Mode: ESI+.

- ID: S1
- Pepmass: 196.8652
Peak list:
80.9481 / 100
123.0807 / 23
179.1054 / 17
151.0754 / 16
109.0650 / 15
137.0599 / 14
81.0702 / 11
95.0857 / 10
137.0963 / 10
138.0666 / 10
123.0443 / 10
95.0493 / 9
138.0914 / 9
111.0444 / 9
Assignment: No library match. Formula: undetermined. Eluted at 0.7 min.

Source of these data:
Source given for the study: environmental samples
Acquired on: Q Exactive
This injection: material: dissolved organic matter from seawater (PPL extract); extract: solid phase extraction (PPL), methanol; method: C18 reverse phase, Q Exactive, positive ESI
Project: Lab ETNP 2017 and 2018
